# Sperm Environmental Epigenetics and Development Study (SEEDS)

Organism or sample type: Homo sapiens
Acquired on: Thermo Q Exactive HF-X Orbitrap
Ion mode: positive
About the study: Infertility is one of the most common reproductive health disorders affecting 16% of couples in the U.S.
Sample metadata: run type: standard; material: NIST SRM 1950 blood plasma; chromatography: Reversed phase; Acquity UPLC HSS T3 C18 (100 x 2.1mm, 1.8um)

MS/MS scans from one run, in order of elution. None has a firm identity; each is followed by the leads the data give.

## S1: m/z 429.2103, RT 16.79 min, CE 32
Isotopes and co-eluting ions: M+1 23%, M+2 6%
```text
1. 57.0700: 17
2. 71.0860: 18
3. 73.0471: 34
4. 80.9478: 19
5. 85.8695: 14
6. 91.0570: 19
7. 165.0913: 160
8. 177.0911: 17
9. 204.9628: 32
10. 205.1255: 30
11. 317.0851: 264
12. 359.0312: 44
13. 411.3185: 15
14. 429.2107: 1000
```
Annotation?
Ion C20H38NaO4S2+, likely [M+Na]+ of C20H38O4S2; structure open.
Ranked candidates for C20H38O4S2 [M+Na]+: CCCCC(CC)COC(=O)CSSCC(=O)OCC(CC)CCCC, p=0.12; CC(C)CCCCCOC(=O)CSSCC(=O)OCCCCCC(C)C, p=0.07; dioctyl 2,3-bis(sulfanyl)butanedioate, CCCCCCCCOC(=O)C(S)C(S)C(=O)OCCCCCCCC, p=0.05; CC(C)CC(C)CCOC(=O)CSSCC(=O)OCCC(C)CC(C)C, p=0.05; CCCCC(CC)COC(=O)C(S)C(S)C(=O)OCC(CC)CCCC (in silico), p=0.03; not listed, p=0.68

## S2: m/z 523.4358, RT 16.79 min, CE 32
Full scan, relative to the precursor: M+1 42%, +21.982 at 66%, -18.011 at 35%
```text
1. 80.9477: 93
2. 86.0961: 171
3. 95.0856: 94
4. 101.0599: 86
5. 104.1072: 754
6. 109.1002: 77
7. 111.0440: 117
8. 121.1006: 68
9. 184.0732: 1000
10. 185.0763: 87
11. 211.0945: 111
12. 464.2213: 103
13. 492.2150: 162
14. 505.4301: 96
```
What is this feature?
Low-mass fragments fit 111.0440 C6H7O2+, 104.1072 C5H14NO+, 86.0961 C5H12N+. Formula: undetermined. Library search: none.

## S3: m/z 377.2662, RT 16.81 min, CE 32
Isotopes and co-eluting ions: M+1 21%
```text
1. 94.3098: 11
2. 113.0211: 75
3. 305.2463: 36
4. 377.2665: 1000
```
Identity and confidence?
Tentatively the lipid FA 18:1 ester of lactic acid (C21H38O4, [M+Na]+).

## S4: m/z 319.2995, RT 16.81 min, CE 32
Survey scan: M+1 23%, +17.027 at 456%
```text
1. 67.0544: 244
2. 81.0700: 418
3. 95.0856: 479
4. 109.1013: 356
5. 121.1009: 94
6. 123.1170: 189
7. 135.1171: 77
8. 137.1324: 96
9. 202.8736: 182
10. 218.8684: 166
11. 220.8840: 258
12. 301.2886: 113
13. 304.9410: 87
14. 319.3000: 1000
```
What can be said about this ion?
Neutral losses: H2O to 301.2886. Ion formula probably C22H39O+. This ion alone may not settle the call.

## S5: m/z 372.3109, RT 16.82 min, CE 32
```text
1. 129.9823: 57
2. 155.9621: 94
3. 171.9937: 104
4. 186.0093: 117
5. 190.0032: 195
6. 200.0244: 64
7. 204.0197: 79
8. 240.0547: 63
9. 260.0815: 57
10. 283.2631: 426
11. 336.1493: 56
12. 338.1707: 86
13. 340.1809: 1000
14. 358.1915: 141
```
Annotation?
Ion formula probably C21H42NO4+. Some main peaks are unassigned, so the spectrum may be mixed. The spectrum may be mixed.

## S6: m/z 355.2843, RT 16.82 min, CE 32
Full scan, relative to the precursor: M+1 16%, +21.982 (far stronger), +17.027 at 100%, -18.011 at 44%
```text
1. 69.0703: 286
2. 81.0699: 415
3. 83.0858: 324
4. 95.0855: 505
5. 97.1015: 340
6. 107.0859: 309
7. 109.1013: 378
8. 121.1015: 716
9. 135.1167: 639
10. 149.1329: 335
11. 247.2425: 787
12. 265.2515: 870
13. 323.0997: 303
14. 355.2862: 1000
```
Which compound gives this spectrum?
Low-mass fragments fit 135.1167 C10H15+, 121.1015 C9H13+, 95.0855 C7H11+. Formula: undetermined. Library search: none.

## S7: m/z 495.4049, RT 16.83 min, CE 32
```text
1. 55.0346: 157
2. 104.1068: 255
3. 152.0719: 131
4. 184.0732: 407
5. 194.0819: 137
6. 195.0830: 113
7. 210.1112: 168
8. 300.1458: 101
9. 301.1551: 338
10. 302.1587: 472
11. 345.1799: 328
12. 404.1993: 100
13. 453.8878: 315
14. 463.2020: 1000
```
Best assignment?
Low-mass fragments fit 104.1068 C5H14NO+. Formula: undetermined. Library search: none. The spectrum may be mixed.

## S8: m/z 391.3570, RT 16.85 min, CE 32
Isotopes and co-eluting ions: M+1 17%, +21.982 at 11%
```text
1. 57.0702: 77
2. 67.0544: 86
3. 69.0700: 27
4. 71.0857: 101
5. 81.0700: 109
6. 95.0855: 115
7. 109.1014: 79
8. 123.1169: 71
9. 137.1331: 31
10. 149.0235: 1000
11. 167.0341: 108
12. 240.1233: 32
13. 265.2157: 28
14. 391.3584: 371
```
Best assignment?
Main product ions: 109.1014 C8H13+, 95.0855 C7H11+, 81.0700 C6H9+, 71.0857 C5H11+, 67.0544 C5H7+, 57.0702 C4H9+. The ion is C26H47O2+. Some main peaks are unassigned, so the spectrum may be mixed.

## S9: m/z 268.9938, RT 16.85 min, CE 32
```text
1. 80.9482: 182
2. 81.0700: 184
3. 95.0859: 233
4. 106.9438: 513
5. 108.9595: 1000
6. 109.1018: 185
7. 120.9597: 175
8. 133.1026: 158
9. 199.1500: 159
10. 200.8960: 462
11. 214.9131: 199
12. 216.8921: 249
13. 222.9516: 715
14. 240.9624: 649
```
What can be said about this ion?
Likely inorganic or metal-containing ion.

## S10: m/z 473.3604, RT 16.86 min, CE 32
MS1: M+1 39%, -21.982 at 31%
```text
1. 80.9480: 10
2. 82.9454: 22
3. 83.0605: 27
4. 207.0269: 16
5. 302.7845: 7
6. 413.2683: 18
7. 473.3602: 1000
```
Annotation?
Ion formula probably C28H50NaO4+. This ion alone may not settle the call.

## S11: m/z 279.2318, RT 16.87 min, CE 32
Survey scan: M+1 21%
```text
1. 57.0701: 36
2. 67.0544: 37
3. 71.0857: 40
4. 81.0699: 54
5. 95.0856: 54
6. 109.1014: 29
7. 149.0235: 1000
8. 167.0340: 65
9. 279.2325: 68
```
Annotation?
Peaks explained: 95.0856 C7H11+, 81.0699 C6H9+, 71.0857 C5H11+. The ion is C18H31O2+. Some main peaks are unassigned, so the spectrum may be mixed.

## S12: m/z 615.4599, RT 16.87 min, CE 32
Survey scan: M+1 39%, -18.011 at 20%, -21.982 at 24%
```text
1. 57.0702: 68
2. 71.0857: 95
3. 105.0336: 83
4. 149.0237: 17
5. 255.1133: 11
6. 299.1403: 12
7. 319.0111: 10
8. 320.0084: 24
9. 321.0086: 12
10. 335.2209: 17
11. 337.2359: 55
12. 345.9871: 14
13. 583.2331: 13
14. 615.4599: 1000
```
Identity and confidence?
Ion formula probably C36H64NaO6+.

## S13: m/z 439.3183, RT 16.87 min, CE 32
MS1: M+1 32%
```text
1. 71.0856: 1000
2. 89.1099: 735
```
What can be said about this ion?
Ion C27H44NaO3+, likely [M+Na]+ of C27H44O3; structure open. Likely class: Steroids and steroid derivatives. This ion alone may not settle the call.

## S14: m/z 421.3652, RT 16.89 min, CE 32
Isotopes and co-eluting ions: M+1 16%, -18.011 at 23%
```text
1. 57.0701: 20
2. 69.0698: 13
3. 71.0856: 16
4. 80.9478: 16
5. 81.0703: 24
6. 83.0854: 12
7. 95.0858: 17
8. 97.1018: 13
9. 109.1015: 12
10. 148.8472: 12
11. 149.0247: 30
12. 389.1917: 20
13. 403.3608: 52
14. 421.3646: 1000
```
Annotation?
Low-mass fragments fit 95.0858 C7H11+, 81.0703 C6H9+, 57.0701 C4H9+. Formula: undetermined. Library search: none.

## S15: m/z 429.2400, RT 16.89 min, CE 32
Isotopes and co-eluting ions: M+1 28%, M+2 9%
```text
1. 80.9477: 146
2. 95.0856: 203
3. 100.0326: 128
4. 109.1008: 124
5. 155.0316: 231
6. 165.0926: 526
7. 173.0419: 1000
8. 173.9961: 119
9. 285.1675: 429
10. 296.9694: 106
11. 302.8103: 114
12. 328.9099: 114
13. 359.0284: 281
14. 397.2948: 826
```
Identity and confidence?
Low-mass fragments fit 109.1008 C8H13+, 95.0856 C7H11+. Formula: undetermined. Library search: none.

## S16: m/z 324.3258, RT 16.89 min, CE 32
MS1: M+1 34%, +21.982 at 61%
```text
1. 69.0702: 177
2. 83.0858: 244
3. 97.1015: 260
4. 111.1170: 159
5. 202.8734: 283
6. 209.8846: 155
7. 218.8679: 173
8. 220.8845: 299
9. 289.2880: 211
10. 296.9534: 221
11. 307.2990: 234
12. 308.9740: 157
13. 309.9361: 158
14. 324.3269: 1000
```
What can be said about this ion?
Neutral losses: NH3 to 307.2990, H2O + NH3 to 289.2880. Main product ions: 307.2990 C21H39O+, 97.1015 C7H13+, 83.0858 C6H11+. Ion formula probably C21H42NO+.

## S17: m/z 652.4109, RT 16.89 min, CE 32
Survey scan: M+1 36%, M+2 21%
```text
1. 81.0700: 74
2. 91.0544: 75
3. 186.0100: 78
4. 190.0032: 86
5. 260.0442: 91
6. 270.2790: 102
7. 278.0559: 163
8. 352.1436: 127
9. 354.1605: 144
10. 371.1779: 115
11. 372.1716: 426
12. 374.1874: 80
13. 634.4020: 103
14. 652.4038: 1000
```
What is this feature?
Neutral losses: H2O to 634.4020. Low-mass fragments fit 91.0544 C7H7+, 81.0700 C6H9+. Formula: undetermined. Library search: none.

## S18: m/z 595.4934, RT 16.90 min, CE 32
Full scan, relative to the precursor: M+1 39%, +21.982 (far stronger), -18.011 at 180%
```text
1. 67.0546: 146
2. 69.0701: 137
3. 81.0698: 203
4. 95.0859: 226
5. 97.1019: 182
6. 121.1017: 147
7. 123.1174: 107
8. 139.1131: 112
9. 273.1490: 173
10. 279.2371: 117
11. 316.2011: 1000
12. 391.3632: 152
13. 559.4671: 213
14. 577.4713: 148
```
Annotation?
Ion formula probably C36H67O6+. This ion alone may not settle the call.

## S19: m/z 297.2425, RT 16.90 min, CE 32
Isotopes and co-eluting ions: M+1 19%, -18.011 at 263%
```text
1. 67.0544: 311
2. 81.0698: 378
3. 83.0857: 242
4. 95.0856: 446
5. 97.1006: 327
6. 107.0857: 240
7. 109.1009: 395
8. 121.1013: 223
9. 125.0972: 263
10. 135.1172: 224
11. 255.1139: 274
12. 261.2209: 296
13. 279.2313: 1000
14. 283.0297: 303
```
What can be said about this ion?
Neutral losses: H2O to 279.2313, 2 H2O to 261.2209. Tentatively the lipid FA 18:2;O (C18H32O3, [M+H]+).

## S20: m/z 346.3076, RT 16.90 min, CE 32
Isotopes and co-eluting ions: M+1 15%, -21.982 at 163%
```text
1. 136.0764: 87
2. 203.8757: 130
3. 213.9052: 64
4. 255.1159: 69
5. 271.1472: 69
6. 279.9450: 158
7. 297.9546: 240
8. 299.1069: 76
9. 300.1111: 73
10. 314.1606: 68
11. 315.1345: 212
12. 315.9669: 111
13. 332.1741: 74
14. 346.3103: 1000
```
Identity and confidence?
Ion formula probably C21H41NNaO+. This ion alone may not settle the call.

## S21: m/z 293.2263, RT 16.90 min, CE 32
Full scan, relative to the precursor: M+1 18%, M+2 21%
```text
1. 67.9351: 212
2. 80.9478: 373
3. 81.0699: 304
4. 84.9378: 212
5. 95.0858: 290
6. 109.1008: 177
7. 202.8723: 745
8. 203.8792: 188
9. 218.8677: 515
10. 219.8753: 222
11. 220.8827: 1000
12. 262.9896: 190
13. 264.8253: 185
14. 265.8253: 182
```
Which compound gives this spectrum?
Low-mass fragments fit 109.1008 C8H13+, 95.0858 C7H11+, 81.0699 C6H9+. Formula: undetermined. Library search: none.

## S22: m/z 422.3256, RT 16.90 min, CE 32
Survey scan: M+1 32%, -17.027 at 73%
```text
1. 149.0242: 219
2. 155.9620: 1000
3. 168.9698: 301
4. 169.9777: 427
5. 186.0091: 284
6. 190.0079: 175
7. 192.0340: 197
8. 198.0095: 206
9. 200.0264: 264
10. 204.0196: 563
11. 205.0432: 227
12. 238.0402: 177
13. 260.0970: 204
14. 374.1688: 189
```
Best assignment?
The ion is C25H44NO4+. This scan alone may not settle the call. Some main peaks are unassigned, so the spectrum may be mixed.

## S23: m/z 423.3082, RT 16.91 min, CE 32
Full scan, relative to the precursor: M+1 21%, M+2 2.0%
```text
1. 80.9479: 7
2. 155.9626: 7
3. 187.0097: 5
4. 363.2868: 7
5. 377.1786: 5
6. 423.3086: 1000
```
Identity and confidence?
Neutral losses: C2H4O2 to 363.2868. Ion formula probably C23H44NaO5+. This ion alone may not settle the call.

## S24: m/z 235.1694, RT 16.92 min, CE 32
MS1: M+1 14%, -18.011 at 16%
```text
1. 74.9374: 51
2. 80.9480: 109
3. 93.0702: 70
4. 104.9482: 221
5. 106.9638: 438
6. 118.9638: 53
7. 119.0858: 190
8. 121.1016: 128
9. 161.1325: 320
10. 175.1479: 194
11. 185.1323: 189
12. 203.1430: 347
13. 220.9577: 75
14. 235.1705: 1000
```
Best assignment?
Neutral losses: CH4O to 203.1430, C2H4O2 to 175.1479. Ion C15H23O2+, likely [M+H]+ of C15H22O2; structure open.
Ranked candidates for C15H22O2 [M+H]+: 3,5-Ditert-butyl-4-hydroxybenzaldehyde, CC(C)(C)c1cc(C=O)cc(C(C)(C)C)c1O, p=0.07; 3,5-Di-tert-butylsalicylaldehyde, CC(C)(C)c1cc(C=O)c(O)c(C(C)(C)C)c1, p=0.03; not listed, p=0.90

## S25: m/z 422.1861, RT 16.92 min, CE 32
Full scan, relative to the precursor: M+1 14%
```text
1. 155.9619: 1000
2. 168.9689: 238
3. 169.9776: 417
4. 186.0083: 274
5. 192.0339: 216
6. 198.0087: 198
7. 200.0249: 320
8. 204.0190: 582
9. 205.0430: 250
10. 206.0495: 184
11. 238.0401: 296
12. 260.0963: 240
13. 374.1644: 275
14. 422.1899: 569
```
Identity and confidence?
Formula: undetermined. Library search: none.

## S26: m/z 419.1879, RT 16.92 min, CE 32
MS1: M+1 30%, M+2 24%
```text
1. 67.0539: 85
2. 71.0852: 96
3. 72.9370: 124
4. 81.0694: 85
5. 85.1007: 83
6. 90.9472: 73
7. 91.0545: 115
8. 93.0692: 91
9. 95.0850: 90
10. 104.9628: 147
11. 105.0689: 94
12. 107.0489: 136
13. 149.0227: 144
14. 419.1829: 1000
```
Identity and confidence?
Low-mass fragments fit 107.0489 C7H7O+, 91.0545 C7H7+, 71.0852 C5H11+. Formula: undetermined. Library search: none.

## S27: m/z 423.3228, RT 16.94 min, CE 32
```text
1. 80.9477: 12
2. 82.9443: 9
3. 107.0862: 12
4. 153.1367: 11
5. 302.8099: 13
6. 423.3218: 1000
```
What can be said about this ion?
The ion is C27H44NaO2+. This ion alone may not settle the call. The spectrum may be mixed.

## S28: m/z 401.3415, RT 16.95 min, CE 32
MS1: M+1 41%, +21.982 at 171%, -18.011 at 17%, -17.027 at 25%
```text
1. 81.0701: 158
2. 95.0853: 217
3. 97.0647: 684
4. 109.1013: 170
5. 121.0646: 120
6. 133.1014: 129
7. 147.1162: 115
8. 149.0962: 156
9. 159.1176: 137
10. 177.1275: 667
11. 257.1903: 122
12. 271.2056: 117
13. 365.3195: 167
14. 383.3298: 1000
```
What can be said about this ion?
Neutral losses: 2 H2O to 365.3195. Fragment formulas: 177.1275 C12H17O+, 97.0647 C6H9O+. Tentatively 7-alpha-hydroxy-4-cholesten-3-one, CC(C)CCCC(C)C1CCC2C3C(O)CC4=CC(=O)CCC4(C)C3CCC12C (C27H44O2, [M+H]+). Likely class: Steroids and steroid derivatives.
Ranked candidates for C27H44O2 [M+H]+: 7-alpha-hydroxy-4-cholesten-3-one, CC(C)CCCC(C)C1CCC2C3C(O)CC4=CC(=O)CCC4(C)C3CCC12C, p=0.52; CC(C)CCCC(C)C1CC(O)C2C3CC=C4CC(=O)CCC4(C)C3CCC12C, p=0.08; CC(C)CCCC(C)C1CCC2C3CC(O)C4=CC(=O)CCC4(C)C3CCC12C, p=0.06; CC(C)CCCC(C)C1CCC2C3CCC4=CC(=O)CCC4(C)C3C(O)CC12C, p=0.05; CC(C)CCCC(C)C1CCC2C3CCC4=CC(=O)CC(O)C4(C)C3CCC12C, p=0.04; not listed, p=0.25

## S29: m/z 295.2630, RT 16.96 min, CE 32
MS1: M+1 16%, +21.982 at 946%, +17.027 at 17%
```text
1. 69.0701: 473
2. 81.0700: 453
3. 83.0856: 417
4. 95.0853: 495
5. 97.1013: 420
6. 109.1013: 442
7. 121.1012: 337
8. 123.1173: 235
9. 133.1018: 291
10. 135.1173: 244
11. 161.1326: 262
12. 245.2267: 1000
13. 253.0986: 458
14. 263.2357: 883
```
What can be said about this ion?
Neutral losses: CH4O to 263.2357. Assigned ions: 245.2267 C18H29+, 109.1013 C8H13+, 97.1013 C7H13+, 95.0853 C7H11+, 81.0700 C6H9+, 69.0701 C5H9+. Tentatively the lipid FA 18:1;O methyl ester (C19H36O3, [M+H-H2O]+).
